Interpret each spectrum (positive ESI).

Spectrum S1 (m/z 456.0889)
86.0059 (rel. 77)[C3H4NS+] 86.0965 (rel. 94)[C5H12N+] 107.0491 (rel. 70)[C7H7O+] 136.0757 (rel. 529)[C8H10NO+] 144.0114 (rel. 125)[C5H6NO2S+] 189.9991 (rel. 542)[C6H8NO2S2+] 192.0477 (rel. 132)[C10H10NOS+] 204.0651 (rel. 65)[C11H10NO3+] 217.0497 (rel. 129) 250.0532 (rel. 159)[C12H12NO3S+] 252.0687 (rel. 125)[C12H14NO3S+] 287.0703 (rel. 411)[C11H15N2O5S+ loss of C7H7NO2S] 288.0738 (rel. 182) 293.0443 (rel. 290) 305.0442 (rel. 157)[C10H13N2O7S+ loss of C8H9NS] 315.0653 (rel. 306)[C12H15N2O6S+ loss of C6H7NOS] 315.1335 (rel. 79)[C17H19N2O4+ loss of CH3NO3S2] 316.0708 (rel. 215)[C16H16N2OS2+•] 317.0776 (rel. 85) 321.0392 (rel. 157)[C17H11N3S2+•] 325.0673 (rel. 219)[C14H17N2O3S2+ loss of C4H5NO4] 333.0757 (rel. 65)[C12H17N2O7S+ loss of C6H5NS] 353.0622 (rel. 1000)[C15H17N2O4S2+ loss of C3H5NO3] 354.0654 (rel. 101) 381.0567 (rel. 202)[C16H17N2O5S2+ loss of C2H5NO2] 415.0482 (rel. 101) 437.2144 (rel. 91) 438.1495 (rel. 89)
-> C18H22N3O7S2+; most likely C18H21N3O7S2 as [M+H]+. No structure assigned. Class: Carboxylic acids and derivatives. Observed at 216 s.

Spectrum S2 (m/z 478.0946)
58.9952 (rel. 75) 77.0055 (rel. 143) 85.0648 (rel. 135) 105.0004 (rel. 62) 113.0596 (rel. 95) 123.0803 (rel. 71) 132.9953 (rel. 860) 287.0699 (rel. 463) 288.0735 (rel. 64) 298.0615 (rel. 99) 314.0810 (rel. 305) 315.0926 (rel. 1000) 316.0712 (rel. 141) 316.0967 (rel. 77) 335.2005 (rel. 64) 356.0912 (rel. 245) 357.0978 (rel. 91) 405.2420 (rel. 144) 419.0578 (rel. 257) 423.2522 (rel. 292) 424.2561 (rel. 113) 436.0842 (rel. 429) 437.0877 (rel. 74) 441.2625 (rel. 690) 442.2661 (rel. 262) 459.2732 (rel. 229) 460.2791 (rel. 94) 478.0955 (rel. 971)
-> Precursor loses C2H2O to 436.0842. By mass alone: 123.0803 C8H11O+, 113.0596 C6H9O2+, 85.0648 C5H9O+. No confident formula. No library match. Observed at 220 s.

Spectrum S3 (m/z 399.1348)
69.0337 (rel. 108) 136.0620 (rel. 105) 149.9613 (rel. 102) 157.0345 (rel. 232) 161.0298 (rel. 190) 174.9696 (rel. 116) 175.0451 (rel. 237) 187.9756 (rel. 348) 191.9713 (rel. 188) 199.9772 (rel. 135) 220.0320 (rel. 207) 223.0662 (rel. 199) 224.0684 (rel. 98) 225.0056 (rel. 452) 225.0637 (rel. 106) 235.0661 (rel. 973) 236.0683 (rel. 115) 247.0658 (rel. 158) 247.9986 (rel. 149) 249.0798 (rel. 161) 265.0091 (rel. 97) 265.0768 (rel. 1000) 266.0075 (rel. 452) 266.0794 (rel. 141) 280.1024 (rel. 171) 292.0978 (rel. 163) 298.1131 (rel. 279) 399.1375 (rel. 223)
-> By mass alone: 136.0620 C5H6N5+, 69.0337 C4H5O+. No confident formula. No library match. Observed at 20 s.

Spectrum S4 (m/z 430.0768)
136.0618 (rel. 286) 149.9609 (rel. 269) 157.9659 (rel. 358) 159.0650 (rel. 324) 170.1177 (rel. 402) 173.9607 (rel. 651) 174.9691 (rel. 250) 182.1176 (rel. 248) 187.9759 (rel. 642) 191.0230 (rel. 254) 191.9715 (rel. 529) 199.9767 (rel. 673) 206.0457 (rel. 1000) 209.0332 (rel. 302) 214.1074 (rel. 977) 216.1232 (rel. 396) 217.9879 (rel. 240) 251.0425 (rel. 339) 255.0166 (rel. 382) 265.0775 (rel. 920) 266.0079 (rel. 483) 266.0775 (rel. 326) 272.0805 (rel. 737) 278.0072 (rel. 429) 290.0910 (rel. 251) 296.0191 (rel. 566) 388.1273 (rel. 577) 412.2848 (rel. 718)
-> By mass alone: 170.1177 C9H16NO2+, 159.0650 C7H11O4+, 136.0618 C5H6N5+. Possible markers: 136.0618 (protonated adenine). No confident formula. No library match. Observed at 20 s.

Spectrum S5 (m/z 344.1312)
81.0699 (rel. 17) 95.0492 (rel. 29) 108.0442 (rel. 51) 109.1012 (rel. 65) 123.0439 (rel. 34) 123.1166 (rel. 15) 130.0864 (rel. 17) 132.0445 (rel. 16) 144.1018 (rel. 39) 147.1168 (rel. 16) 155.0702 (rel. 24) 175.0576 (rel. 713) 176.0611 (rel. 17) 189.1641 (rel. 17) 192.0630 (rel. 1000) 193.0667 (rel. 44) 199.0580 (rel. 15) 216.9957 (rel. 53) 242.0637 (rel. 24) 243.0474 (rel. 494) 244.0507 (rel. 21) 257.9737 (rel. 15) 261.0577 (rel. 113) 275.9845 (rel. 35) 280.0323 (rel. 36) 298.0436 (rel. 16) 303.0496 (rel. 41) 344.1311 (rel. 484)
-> Candidate ion formulas, none certain: C13H23NNaO8+ (79% of fragment height). If right, neutral C13H23NO8, [M+Na]+. Under C13H23NNaO8+: assigned ions: 261.0577 C8H14NaO8+, 243.0474 C8H12NaO7+, 216.9957 C5H6NaO8+, 192.0630 C8H11NNaO3+, 175.0576 C5H12NaO5+, 109.1012 C8H13+, 108.0442 C6H6NO+. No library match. Observed at 79 s.

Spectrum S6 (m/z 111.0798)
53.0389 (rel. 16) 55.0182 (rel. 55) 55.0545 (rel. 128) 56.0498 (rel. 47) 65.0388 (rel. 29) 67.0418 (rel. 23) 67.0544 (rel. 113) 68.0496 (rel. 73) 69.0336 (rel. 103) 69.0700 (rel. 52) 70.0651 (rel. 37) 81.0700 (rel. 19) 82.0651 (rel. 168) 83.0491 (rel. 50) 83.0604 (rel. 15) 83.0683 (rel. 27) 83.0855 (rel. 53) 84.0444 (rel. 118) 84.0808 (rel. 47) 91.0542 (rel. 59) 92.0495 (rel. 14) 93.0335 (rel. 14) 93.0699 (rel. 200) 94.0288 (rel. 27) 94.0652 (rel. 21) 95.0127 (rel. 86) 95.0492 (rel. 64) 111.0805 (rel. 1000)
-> Precursor loses H2O to 93.0699, CO to 83.0855, C3H6 to 69.0336, C4H8 to 55.0182. By mass alone: 95.0492 C6H7O+, 93.0699 C7H9+, 83.0855 C6H11+, 83.0604 C4H7N2+, 83.0491 C5H7O+, 82.0651 C5H8N+, 81.0700 C6H9+, 70.0651 C4H8N+, 69.0700 C5H9+, 69.0336 C4H5O+, 68.0496 C4H6N+, 67.0544 C5H7+, 65.0388 C5H5+, 56.0498 C3H6N+, 55.0545 C4H7+, 55.0182 C3H3O+, 53.0389 C4H5+. Possible markers: 70.0651 (proline immonium). No confident formula. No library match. Observed at 244 s.

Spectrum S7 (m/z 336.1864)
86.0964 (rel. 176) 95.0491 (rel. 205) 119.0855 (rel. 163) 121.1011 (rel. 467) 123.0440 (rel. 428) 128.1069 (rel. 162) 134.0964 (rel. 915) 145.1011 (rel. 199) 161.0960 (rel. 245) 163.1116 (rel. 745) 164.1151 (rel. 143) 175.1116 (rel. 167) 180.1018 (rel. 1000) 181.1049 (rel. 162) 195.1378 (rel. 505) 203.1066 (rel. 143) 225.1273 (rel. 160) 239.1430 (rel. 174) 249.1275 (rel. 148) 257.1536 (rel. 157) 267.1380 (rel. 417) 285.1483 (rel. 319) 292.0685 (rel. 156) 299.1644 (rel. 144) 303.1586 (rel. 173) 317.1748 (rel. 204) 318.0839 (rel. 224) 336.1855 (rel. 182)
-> By mass alone: 134.0964 C9H12N+, 128.1069 C7H14NO+, 123.0440 C7H7O2+, 121.1011 C9H13+, 119.0855 C9H11+, 95.0491 C6H7O+, 86.0964 C5H12N+. Possible markers: 86.0964 (leucine or isoleucine immonium). No confident formula. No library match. Observed at 269 s.

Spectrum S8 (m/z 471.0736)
247.0758 (rel. 238)[C17H11O2+] 257.0604 (rel. 83) 259.0768 (rel. 80) 262.0618 (rel. 102)[C17H10O3+•] 275.0701 (rel. 521)[C18H11O3+ loss of C5H8O6S] 276.0734 (rel. 84) 277.0499 (rel. 191)[C17H9O4+ loss of C6H10O5S] 278.0567 (rel. 147)[C17H10O4+•] 285.0546 (rel. 479) 286.0592 (rel. 89) 287.0703 (rel. 441)[C19H11O3+ loss of C4H8O6S] 289.0493 (rel. 204) 303.0650 (rel. 1000)[C19H11O4+ loss of C4H8O5S] 304.0688 (rel. 144) 305.0445 (rel. 773) 306.0507 (rel. 194) 307.0605 (rel. 129)[C18H11O5+ loss of C5H8O4S] 313.0492 (rel. 418) 314.0539 (rel. 97) 315.0648 (rel. 228)[C20H11O4+ loss of C3H8O5S] 316.0704 (rel. 82) 323.0548 (rel. 579)[C18H11O6+ loss of C5H8O3S] 324.0594 (rel. 96) 331.0598 (rel. 436)[C20H11O5+ loss of C3H8O4S] 332.0649 (rel. 120) 426.1891 (rel. 121) 428.2039 (rel. 167) 452.2000 (rel. 136)
-> Ion formula probably C23H19O9S+. Another ion of the same compound would help confirm this. Observed at 222 s.

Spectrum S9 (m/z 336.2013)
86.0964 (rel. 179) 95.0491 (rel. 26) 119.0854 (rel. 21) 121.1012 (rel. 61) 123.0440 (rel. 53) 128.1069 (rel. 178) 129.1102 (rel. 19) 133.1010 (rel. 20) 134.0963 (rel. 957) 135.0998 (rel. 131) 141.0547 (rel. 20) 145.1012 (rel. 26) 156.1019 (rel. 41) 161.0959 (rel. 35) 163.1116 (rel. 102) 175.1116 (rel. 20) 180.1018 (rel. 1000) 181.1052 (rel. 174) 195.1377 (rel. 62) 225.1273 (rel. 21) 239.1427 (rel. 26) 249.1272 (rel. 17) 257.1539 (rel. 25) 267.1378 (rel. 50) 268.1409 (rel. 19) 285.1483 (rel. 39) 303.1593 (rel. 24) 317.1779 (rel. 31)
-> Candidate ion formulas, none certain: C15H30NO7+ (71% of fragment height). Under C15H30NO7+: main product ions: 195.1377 C12H19O2+, 180.1018 C10H14NO2+, 163.1116 C11H15O+, 156.1019 C8H14NO2+, 123.0440 C7H7O2+, 121.1012 C9H13+. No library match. Observed at 266 s.

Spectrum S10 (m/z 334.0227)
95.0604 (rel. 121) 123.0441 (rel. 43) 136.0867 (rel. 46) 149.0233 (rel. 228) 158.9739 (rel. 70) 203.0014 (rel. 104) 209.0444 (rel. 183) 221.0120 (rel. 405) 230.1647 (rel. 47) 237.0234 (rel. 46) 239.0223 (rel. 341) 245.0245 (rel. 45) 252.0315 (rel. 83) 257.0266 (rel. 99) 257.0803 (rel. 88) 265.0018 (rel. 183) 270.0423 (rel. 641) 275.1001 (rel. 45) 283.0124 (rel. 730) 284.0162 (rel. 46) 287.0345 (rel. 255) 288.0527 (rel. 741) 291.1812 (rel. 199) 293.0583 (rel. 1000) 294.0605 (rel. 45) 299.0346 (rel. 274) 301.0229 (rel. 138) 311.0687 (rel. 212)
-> Reads as metal adduct ion. Observed at 86 s.

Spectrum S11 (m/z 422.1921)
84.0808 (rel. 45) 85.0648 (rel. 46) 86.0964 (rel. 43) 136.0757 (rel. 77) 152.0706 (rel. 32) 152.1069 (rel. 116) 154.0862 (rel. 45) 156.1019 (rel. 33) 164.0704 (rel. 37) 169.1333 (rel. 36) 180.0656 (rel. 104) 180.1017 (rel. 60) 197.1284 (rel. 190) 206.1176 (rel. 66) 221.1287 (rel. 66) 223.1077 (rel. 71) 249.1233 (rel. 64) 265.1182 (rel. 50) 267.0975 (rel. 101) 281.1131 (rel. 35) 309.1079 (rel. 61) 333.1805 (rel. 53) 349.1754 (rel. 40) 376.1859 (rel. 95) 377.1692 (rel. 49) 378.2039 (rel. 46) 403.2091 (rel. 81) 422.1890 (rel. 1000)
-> Precursor loses CH2O2 to 376.1859. Candidate ion formulas, none certain: C20H28N3O7+ (91% of fragment height). If right, neutral C20H27N3O7, [M+H]+. Under C20H28N3O7+: peaks explained: 377.1692 C19H25N2O6+, 376.1859 C19H26N3O5+, 349.1754 C18H25N2O5+, 333.1805 C18H25N2O4+, 309.1079 C14H17N2O6+, 281.1131 C13H17N2O5+, 267.0975 C12H15N2O5+, 265.1182 C13H17N2O4+, 249.1233 C13H17N2O3+, 223.1077 C11H15N2O3+, 221.1287 C12H17N2O2+, 206.1176 C12H16NO2+, 197.1284 C10H17N2O2+, 180.1017 C10H14NO2+, 180.0656 C9H10NO3+, 169.1333 C9H17N2O+, 164.0704 C9H10NO2+, 156.1019 C8H14NO2+, 154.0862 C8H12NO2+, 152.1069 C9H14NO+, 152.0706 C8H10NO2+, 136.0757 C8H10NO+, 86.0964 C5H12N+, 85.0648 C5H9O+, 84.0808 C5H10N+. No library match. Observed at 210 s.

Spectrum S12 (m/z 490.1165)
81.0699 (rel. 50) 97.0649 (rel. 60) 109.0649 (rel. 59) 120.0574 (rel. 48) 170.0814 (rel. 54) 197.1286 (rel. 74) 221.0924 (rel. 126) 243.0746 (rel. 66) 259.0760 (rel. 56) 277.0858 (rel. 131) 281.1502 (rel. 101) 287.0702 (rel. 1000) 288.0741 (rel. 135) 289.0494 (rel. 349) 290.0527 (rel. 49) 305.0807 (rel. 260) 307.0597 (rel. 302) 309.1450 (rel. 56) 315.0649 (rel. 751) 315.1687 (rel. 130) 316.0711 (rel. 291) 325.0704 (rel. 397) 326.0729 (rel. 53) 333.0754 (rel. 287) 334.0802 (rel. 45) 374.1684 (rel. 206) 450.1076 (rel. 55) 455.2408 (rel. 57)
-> By mass alone: 170.0814 C8H12NO3+, 109.0649 C7H9O+, 97.0649 C6H9O+, 81.0699 C6H9+. No confident formula. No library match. Observed at 220 s.

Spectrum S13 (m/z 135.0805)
79.0542 (rel. 62)[C6H7+ loss of C3H4O] 80.0495 (rel. 13) 91.0542 (rel. 77)[C7H7+ loss of C2H4O] 93.0698 (rel. 23) 94.0651 (rel. 11) 105.0699 (rel. 78)[C8H9+ loss of CH2O] 107.0491 (rel. 31) 107.0855 (rel. 1000)[C8H11+ loss of CO] 108.0443 (rel. 31) 108.0887 (rel. 61) 109.0647 (rel. 47)[C7H9O+ loss of C2H2] 118.0650 (rel. 10) 119.0603 (rel. 16) 135.0808 (rel. 180)[C9H11O+ (precursor)]
-> C9H11O+; most likely C9H10O as [M+H]+. No structure assigned. Class: Benzene and substituted derivatives. Observed at 290 s.
Candidates for C9H10O [M+H]+, with the chance of each: 3,4-Dimethylbenzaldehyde, Cc1ccc(C=O)cc1C, p=0.15; 2,4-Dimethylbenzaldehyde, Cc1ccc(C=O)c(C)c1, p=0.07; 3,5-Dimethylbenzaldehyde, Cc1cc(C)cc(C=O)c1, p=0.04; not listed, p=0.74

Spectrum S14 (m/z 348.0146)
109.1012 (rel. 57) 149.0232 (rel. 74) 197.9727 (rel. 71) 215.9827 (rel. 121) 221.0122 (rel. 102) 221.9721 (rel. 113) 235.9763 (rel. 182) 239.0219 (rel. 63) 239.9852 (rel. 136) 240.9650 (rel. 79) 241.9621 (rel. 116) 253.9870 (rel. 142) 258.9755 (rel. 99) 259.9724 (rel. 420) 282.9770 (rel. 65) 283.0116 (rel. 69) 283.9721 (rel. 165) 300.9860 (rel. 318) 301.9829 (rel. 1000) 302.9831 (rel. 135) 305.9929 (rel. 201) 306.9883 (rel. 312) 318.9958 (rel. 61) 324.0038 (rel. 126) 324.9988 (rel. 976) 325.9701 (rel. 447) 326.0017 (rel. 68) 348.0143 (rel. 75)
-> Reads as inorganic or metal-containing ion. Observed at 92 s.

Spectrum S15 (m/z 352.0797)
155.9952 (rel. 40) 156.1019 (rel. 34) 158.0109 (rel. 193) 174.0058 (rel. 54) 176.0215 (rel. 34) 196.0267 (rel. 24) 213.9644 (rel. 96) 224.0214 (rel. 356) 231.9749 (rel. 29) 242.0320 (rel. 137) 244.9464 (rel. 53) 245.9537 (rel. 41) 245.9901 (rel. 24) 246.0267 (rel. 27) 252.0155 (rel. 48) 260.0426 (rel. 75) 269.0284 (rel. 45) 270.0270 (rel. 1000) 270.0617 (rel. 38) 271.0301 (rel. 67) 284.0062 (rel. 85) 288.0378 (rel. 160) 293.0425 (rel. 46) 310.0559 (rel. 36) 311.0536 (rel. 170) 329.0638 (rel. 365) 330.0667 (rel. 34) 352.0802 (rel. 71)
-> Ion formula probably C19H14NO6+. This scan alone may not settle the call. Much of the strong signal is not assigned to this ion. Observed at 186 s.

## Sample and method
Source: Alternaria
MS platform: Q Exactive
This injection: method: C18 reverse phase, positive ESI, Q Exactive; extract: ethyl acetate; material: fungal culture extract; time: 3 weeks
Project: Chemical and Genetic Fungal Diversity
Keywords: LCMS, ALTERNARIA
Accession: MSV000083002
